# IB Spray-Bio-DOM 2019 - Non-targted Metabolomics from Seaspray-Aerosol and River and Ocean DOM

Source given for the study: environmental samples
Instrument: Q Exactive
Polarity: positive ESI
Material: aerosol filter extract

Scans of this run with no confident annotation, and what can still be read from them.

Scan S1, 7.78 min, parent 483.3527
• 99.081:6% [C6H11O+]
• 101.096:4% [C6H13O+]
• 115.075:17% [C6H11O2+]
• 117.091:100% [C6H13O2+]
• 175.133:33% [C9H19O3+]
• 233.175:9% [C12H25O4+]
Assignment: [M+H]+ of C24H50O9; best candidate, uncertain: PPG (8), CC(O)COC(C)COC(C)COC(C)COC(C)COC(C)COC(C)COC(C)CO.
Possible structures for C24H50O9 [M+H]+ (probability): 0.63 PPG (8), CC(O)COC(C)COC(C)COC(C)COC(C)COC(C)COC(C)COC(C)CO; 0.06 CC(O)COC(C)COC(C)COC(C)COCC(C)OCC(C)OCC(C)OCC(C)O; 0.06 OCCCOCCCOCCCOCCCOCCCOCCCOCCCOCCCO; 0.25 not listed

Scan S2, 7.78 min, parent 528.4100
• 99.081:6% [C6H11O+]
• 101.096:4% [C6H13O+]
• 103.075:5% [C5H11O2+]
• 115.075:16% [C6H11O2+]
• 117.091:100% [C6H13O2+]
• 131.071:7% [C6H11O3+]
• 175.133:53% [C9H19O3+]
• 233.175:20% [C12H25O4+]
• 291.217:5%
• 483.352:11% [C24H51O9+ (C2H7N lost)]
Assignment: Likely formula C26H54O9 ([M+NH4]+, ion C26H58NO9+).
Possible structures for C26H54O9 [M+NH4]+ (probability): 0.24 CCOCC(C)OCC(C)OCC(C)OCC(C)OCC(C)OCC(C)OCC(C)OCC(C)O; 0.15 CCOC(C)COC(C)COC(C)COC(C)COC(C)COC(C)COC(C)COC(C)CO; 0.61 not listed

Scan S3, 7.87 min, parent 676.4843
• 81.070:27% [C6H9+]
• 83.049:100% [C5H7O+]
• 87.044:23% [C4H7O2+]
• 99.044:10% [C5H7O2+]
• 101.060:12% [C5H9O2+]
• 109.065:10% [C7H9O+]
• 111.080:8% [C7H11O+]
• 115.075:14% [C6H11O2+]
• 117.091:28% [C6H13O2+]
• 127.075:98% [C7H11O2+]
• 129.091:20% [C7H13O2+]
• 141.091:27% [C8H13O2+]
• 159.102:11% [C8H15O3+]
• 175.133:9% [C9H19O3+]
Assignment: Likely formula C32H66O13 ([M+NH4]+, ion C32H70NO13+).

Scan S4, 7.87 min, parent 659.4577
• 81.070:24% [C6H9+]
• 83.049:100% [C5H7O+]
• 87.044:22% [C4H7O2+]
• 99.044:9% [C5H7O2+]
• 101.060:15% [C5H9O2+]
• 109.065:10% [C7H9O+]
• 111.080:9% [C7H11O+]
• 115.076:16% [C6H11O2+]
• 117.091:23% [C6H13O2+]
• 127.075:79% [C7H11O2+]
• 129.091:18% [C7H13O2+]
• 141.091:22% [C8H13O2+]
• 159.102:13% [C8H15O3+]
• 217.144:11% [C11H21O4+]
Assignment: Tentative composition C32H67O13+.

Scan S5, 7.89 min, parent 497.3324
• 103.075:21% [C5H11O2+]
• 117.091:9% [C6H13O2+]
• 131.070:100% [C6H11O3+]
• 497.326:4%
Assignment: Tentative composition C24H49O10+.

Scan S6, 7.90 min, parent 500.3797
• 99.081:8% [C6H11O+]
• 101.096:6% [C6H13O+]
• 115.075:22% [C6H11O2+]
• 117.091:100% [C6H13O2+]
• 175.133:47% [C9H19O3+]
• 233.175:18% [C12H25O4+]
• 291.217:5%
• 483.354:9% [C24H51O9+ (NH3 lost)]
Assignment: Likely PPG (8), CC(O)COC(C)COC(C)COC(C)COC(C)COC(C)COC(C)COC(C)CO (C24H50O9, [M+NH4]+). Class: Organooxygen compounds.
Possible structures for C24H50O9 [M+NH4]+ (probability): 0.77 PPG (8), CC(O)COC(C)COC(C)COC(C)COC(C)COC(C)COC(C)COC(C)CO; 0.05 OCCCOCCCOCCCOCCCOCCCOCCCOCCCOCCCO; 0.04 CC(O)COC(C)COC(C)COC(C)COCC(C)OCC(C)OCC(C)OCC(C)O; 0.14 not listed

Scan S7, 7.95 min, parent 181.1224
• 93.070:5% [C7H9+ (C4H8O2 lost)]
• 95.086:7% [C7H11+ (C4H6O2 lost)]
• 97.991:6%
• 107.086:11% [C8H11+ (C3H6O2 lost)]
• 116.002:7%
• 116.972:5%
• 121.101:10% [C9H13+ (C2H4O2 lost)]
• 123.080:9% [C8H11O+ (C3H6O lost)]
• 135.117:20% [C10H15+ (CH2O2 lost)]
• 139.075:4% [C8H11O2+ (C3H6 lost)]
• 140.068:11%
• 145.101:6% [C11H13+ (2 H2O lost)]
• 163.112:17% [C11H15O+ (H2O lost)]
• 181.122:100% [precursor]
Assignment: Likely Dihydroactinidiolide, CC1(C)CCCC2(C)OC(=O)C=C12 (C11H16O2, [M+H]+).
Possible structures for C11H16O2 [M+H]+ (probability): 0.80 Dihydroactinidiolide, CC1(C)CCCC2(C)OC(=O)C=C12; 0.20 not listed

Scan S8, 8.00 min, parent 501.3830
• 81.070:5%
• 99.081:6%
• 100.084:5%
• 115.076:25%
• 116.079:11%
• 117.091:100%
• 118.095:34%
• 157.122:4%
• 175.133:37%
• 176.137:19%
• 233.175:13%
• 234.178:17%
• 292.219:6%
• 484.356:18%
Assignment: [M+NH4]+ of C24H50O9; a weak lead is PPG (8), CC(O)COC(C)COC(C)COC(C)COC(C)COC(C)COC(C)COC(C)CO or something close to it. What was isolated is the M+1 isotope of that ion.

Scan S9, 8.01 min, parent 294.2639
• 95.085:4% [C7H11+ (C8H25NO4 lost)]
• 97.101:6% [C7H13+ (C8H23NO4 lost)]
• 101.096:6% [C6H13O+ (C9H23NO3 lost)]
• 109.065:10% [C7H9O+ (C8H27NO3 lost)]
• 115.112:98% [C7H15O+ (C8H21NO3 lost)]
• 117.091:27% [C6H13O2+ (C9H23NO2 lost)]
• 173.154:100%
• 249.206:89% [C13H29O4+ (C2H7N lost)]
• 294.265:7% [precursor]
Assignment: Likely formula C15H32O4 ([M+NH4]+, ion C15H36NO4+).
Possible structures for C15H32O4 [M+NH4]+ (probability): 0.11 1-[2-[2-(2-ethoxypropoxy)propoxy]propoxy]butane, CCCCOCC(C)OCC(C)OCC(C)OCC; 0.89 not listed

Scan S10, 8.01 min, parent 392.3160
• 95.086:12% [C7H11+]
• 109.101:15% [C8H13+]
• 113.060:27% [C6H9O2+]
• 135.117:13% [C10H15+]
• 147.117:13% [C11H15+]
• 149.024:28% [C8H5O3+]
• 149.133:12% [C11H17+]
• 150.027:15%
• 161.133:12% [C12H17+]
• 163.148:12% [C12H19+]
• 247.170:12% [C16H23O2+ (C8H19NO lost)]
• 357.279:79% [C24H37O2+ (H2O + NH3 lost)]
• 374.306:100% [C24H40NO2+ (H2O lost)]
• 392.317:29% [precursor]
Assignment: [M+H]+ of C24H41NO3; a weak lead is CC(CCC(=O)O)C1CCC2C3C(O)CC4CC(N)CCC4(C)C3CCC12C or something close to it. Class: Steroids and steroid derivatives.
Possible structures for C24H41NO3 [M+H]+ (probability): 0.12 CC(CCC(=O)O)C1CCC2C3C(O)CC4CC(N)CCC4(C)C3CCC12C; 0.08 CC(CCC(=O)O)C1CCC2C3CCC4CC(N)CCC4(C)C3CC(O)C12C; 0.80 not listed

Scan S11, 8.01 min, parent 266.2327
• 97.101:7% [C7H13+ (C6H19NO4 lost)]
• 101.096:4% [C6H13O+ (C7H19NO3 lost)]
• 115.112:100% [C7H15O+ (C6H17NO3 lost)]
• 117.091:41% [C6H13O2+ (C7H19NO2 lost)]
• 173.154:95% [C10H21O2+ (C3H11NO2 lost)]
• 249.206:59% [C13H29O4+ (NH3 lost)]
Assignment: Likely Tri(propylene glycol) butyl ether, CCCCOCC(C)OCC(C)OCC(C)O (C13H28O4, [M+NH4]+).
Possible structures for C13H28O4 [M+NH4]+ (probability): 0.71 Tri(propylene glycol) butyl ether, CCCCOCC(C)OCC(C)OCC(C)O; 0.08 3-[3-(3-butoxypropoxy)propoxy]propan-1-ol, CCCCOCCCOCCCOCCCO; 0.21 not listed

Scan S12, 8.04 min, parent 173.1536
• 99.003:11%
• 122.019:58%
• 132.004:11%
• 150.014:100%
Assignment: Likely formula C10H20O2 ([M+H]+, ion C10H21O2+). Much of the strong signal is not assigned to this ion.

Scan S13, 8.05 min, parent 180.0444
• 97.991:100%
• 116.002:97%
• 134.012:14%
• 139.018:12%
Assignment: Probably not a sample metabolite as such: calcium adduct ion, CaC6H10N3O+.

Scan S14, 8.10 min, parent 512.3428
• 103.075:17% [C5H11O2+]
• 115.075:13% [C6H11O2+]
• 117.091:7% [C6H13O2+]
• 131.070:100% [C6H11O3+]
• 189.112:4% [C9H17O4+]
Assignment: Tentative composition C24H50NO10+.

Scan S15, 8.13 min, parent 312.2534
• 133.101:8% [C10H13+ (C8H21NO3 lost)]
• 147.117:10% [C11H15+ (C7H19NO3 lost)]
• 161.133:7% [C12H17+ (C6H17NO3 lost)]
• 163.148:12% [C12H19+ (C6H15NO3 lost)]
• 177.164:6% [C13H21+ (C5H13NO3 lost)]
• 189.164:20%
• 203.180:14% [C15H23+ (C3H11NO3 lost)]
• 207.175:10% [C14H23O+ (C4H11NO2 lost)]
• 213.164:10% [C16H21+ (C2H13NO3 lost)]
• 221.190:12% [C15H25O+ (C3H9NO2 lost)]
• 231.175:23% [C16H23O+ (C2H11NO2 lost)]
• 249.185:100% [C16H25O2+ (C2H9NO lost)]
• 267.196:54% [C16H27O3+ (C2H7N lost)]
• 312.256:8% [precursor]
Assignment: Likely formula C18H30O3 ([M+NH4]+, ion C18H34NO3+).

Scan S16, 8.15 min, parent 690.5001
• 75.044:58% [C3H7O2+]
• 97.065:22% [C6H9O+]
• 99.081:33% [C6H11O+]
• 103.039:9% [C4H7O3+]
• 113.060:31% [C6H9O2+]
• 115.075:98% [C6H11O2+]
• 117.091:69% [C6H13O2+]
• 133.086:100% [C6H13O3+]
• 173.117:70% [C9H17O3+]
• 175.133:23% [C9H19O3+]
• 191.128:58% [C9H19O4+]
• 231.159:10% [C12H23O4+]
• 249.170:29% [C12H25O5+]
• 307.212:17% [C15H31O6+]
Assignment: Likely formula C33H68O13 ([M+NH4]+, ion C33H72NO13+).

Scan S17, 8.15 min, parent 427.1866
• 100.039:5% [C4H6NO2+]
• 135.081:7% [C9H11O+]
• 147.081:6% [C10H11O+]
• 161.097:8% [C11H13O+]
• 173.096:23% [C12H13O+]
• 234.113:100% [C13H16NO3+ (C10H11NO3 lost)]
• 427.189:13% [precursor]
Assignment: [M+H]+ of C23H26N2O6; best candidate, uncertain: CC(C)(c1ccc(OCC2CNC(=O)O2)cc1)c1ccc(OCC2CNC(=O)O2)cc1.
Possible structures for C23H26N2O6 [M+H]+ (probability): 0.56 CC(C)(c1ccc(OCC2CNC(=O)O2)cc1)c1ccc(OCC2CNC(=O)O2)cc1; 0.44 not listed

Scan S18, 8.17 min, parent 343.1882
• 83.086:52% [C6H11+]
• 89.060:11% [C4H9O2+]
• 98.984:85% [H4O4P+]
• 101.096:65% [C6H13O+]
• 125.000:29% [C2H6O4P+]
• 143.011:82% [C2H8O5P+]
• 169.026:6% [C4H10O5P+ (C10H22O2 lost)]
• 187.037:11% [C4H12O6P+ (C10H20O lost)]
• 199.073:27% [C6H16O5P+ (C8H16O2 lost)]
• 243.099:100% [C8H20O6P+ (C6H12O lost)]
• 299.161:5% [C12H28O6P+ (C2H4O lost)]
• 343.189:22% [precursor]
Assignment: [M+H]+ of C14H31O7P; best candidate, uncertain: bis(2-butoxyethyl) 2-hydroxyethyl phosphate, CCCCOCCOP(=O)(OCCO)OCCOCCCC.
Possible structures for C14H31O7P [M+H]+ (probability): 0.63 bis(2-butoxyethyl) 2-hydroxyethyl phosphate, CCCCOCCOP(=O)(OCCO)OCCOCCCC; 0.05 CCCCOCCOCCOP(=O)(O)OCCOCCCC (in silico); 0.32 not listed

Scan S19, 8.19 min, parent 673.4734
• 75.044:62% [C3H7O2+]
• 91.039:7% [C3H7O3+]
• 97.065:22% [C6H9O+]
• 99.081:25% [C6H11O+]
• 103.039:7% [C4H7O3+]
• 113.060:33% [C6H9O2+]
• 115.075:79% [C6H11O2+]
• 117.091:49% [C6H13O2+]
• 133.086:100% [C6H13O3+]
• 173.117:55% [C9H17O3+]
• 175.133:15% [C9H19O3+]
• 191.128:27% [C9H19O4+]
• 231.158:5% [C12H23O4+]
• 249.170:8% [C12H25O5+]
Assignment: Tentative composition C33H69O13+.

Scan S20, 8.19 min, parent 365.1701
• 141.089:2% [C6H14NaO2+]
• 146.982:27% [C2H5NaO4P+]
• 164.993:5% [C2H7NaO5P+]
• 203.044:2% [C6H13NaO4P+ (C8H18O3 lost)]
• 221.055:2% [C6H15NaO5P+ (C8H16O2 lost)]
• 247.071:17% [C8H17NaO5P+ (C6H14O2 lost)]
• 265.082:28% [C8H19NaO6P+ (C6H12O lost)]
• 321.143:4% [C12H27NaO6P+ (C2H4O lost)]
• 365.170:100% [precursor]
Assignment: Likely bis(2-butoxyethyl) 2-hydroxyethyl phosphate, CCCCOCCOP(=O)(OCCO)OCCOCCCC (C14H31O7P, [M+Na]+). Class: Organic phosphoric acids and derivatives.
Possible structures for C14H31O7P [M+Na]+ (probability): 0.74 bis(2-butoxyethyl) 2-hydroxyethyl phosphate, CCCCOCCOP(=O)(OCCO)OCCOCCCC; 0.26 not listed

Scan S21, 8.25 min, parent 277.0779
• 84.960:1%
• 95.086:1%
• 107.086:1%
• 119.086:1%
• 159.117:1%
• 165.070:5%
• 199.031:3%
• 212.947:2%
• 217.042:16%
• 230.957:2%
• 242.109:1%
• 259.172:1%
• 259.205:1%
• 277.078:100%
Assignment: Tentative composition C19H14Cl+.

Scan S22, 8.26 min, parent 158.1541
• 97.008:2%
• 102.091:31% [C5H12NO+ (C4H8 lost)]
• 106.992:3%
• 125.003:7%
• 158.154:100% [precursor]
Assignment: Likely formula C9H19NO ([M+H]+, ion C9H20NO+).

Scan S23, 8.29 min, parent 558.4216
• 99.081:5% [C6H11O+]
• 101.096:5% [C6H13O+]
• 115.075:15% [C6H11O2+]
• 117.091:100% [C6H13O2+]
• 175.133:46% [C9H19O3+]
• 233.175:15% [C12H25O4+]
Assignment: [M+NH4]+ of C27H56O10; best candidate, uncertain: PPG (9), CC(O)COC(C)COC(C)COC(C)COC(C)COC(C)COC(C)COC(C)COC(C)CO.
Possible structures for C27H56O10 [M+NH4]+ (probability): 0.67 PPG (9), CC(O)COC(C)COC(C)COC(C)COC(C)COC(C)COC(C)COC(C)COC(C)CO; 0.33 not listed

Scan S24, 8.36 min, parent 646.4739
• 87.044:16% [C4H7O2+]
• 89.060:60% [C4H9O2+]
• 101.060:20% [C5H9O2+]
• 103.075:75% [C5H11O2+]
• 115.076:19% [C6H11O2+]
• 117.091:100% [C6H13O2+]
• 131.070:10% [C6H11O3+]
• 133.086:9% [C6H13O3+]
• 147.101:30% [C7H15O3+]
• 161.117:27% [C8H17O3+]
• 175.133:38% [C9H19O3+]
• 205.144:13% [C10H21O4+]
• 219.159:10% [C11H23O4+]
• 233.175:11% [C12H25O4+]
Assignment: Likely formula C31H64O12 ([M+NH4]+, ion C31H68NO12+).

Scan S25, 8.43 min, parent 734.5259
• 81.070:27% [C6H9+]
• 83.049:100% [C5H7O+]
• 87.044:33% [C4H7O2+]
• 89.060:13% [C4H9O2+]
• 99.044:9% [C5H7O2+]
• 101.060:14% [C5H9O2+]
• 109.065:18% [C7H9O+]
• 115.075:28% [C6H11O2+]
• 117.091:36% [C6H13O2+]
• 127.075:97% [C7H11O2+]
• 129.091:31% [C7H13O2+]
• 141.092:25% [C8H13O2+]
• 159.102:12% [C8H15O3+]
• 177.112:9% [C8H17O4+]
Assignment: Likely formula C35H72O14 ([M+NH4]+, ion C35H76NO14+). A better scan would help confirm this.
Possible structures for C35H72O14 [M+NH4]+ (probability): 0.39 CCCCCCCCCOCCOCCOCCOCCOCCOCCOCCOCCOCCOCCOCCOCCOCCO; 0.61 not listed

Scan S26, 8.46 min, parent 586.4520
• 81.070:5% [C6H9+]
• 89.060:4% [C4H9O2+]
• 99.081:7% [C6H11O+]
• 101.096:5% [C6H13O+]
• 103.076:11% [C5H11O2+]
• 115.076:17% [C6H11O2+]
• 117.091:100% [C6H13O2+]
• 131.070:68% [C6H11O3+]
• 175.133:53% [C9H19O3+]
• 233.175:16% [C12H25O4+]
• 291.217:6% [C15H31O5+]
• 541.399:7%
Assignment: Likely formula C29H60O10 ([M+NH4]+, ion C29H64NO10+).
Possible structures for C29H60O10 [M+NH4]+ (probability): 0.35 CCOCC(C)OCC(C)OCC(C)OCC(C)OCC(C)OCC(C)OCC(C)OCC(C)OCC(C)O; 0.27 CCOC(C)COC(C)COC(C)COC(C)COC(C)COC(C)COC(C)COC(C)COC(C)CO; 0.38 not listed

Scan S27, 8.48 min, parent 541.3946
• 99.081:7% [C6H11O+]
• 101.096:5% [C6H13O+]
• 115.075:21% [C6H11O2+]
• 117.091:100% [C6H13O2+]
• 175.133:33% [C9H19O3+]
• 233.175:8% [C12H25O4+]
Assignment: [M+H]+ of C27H56O10; best candidate, uncertain: PPG (9), CC(O)COC(C)COC(C)COC(C)COC(C)COC(C)COC(C)COC(C)COC(C)CO. Class: Organooxygen compounds.
Possible structures for C27H56O10 [M+H]+ (probability): 0.67 PPG (9), CC(O)COC(C)COC(C)COC(C)COC(C)COC(C)COC(C)COC(C)COC(C)CO; 0.33 not listed

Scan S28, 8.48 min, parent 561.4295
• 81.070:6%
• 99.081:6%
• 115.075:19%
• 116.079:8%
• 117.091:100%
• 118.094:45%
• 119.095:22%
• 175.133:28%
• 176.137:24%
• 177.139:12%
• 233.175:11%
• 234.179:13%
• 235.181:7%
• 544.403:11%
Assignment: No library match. No formula scored well. Precursor loses NH3 to 544.403. Small ions: 117.091 C6H13O2+, 115.075 C6H11O2+, 99.081 C6H11O+, 81.070 C6H9+.

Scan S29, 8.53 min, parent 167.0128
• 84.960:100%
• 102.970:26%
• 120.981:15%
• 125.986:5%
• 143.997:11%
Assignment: Likely inorganic or metal-containing ion.
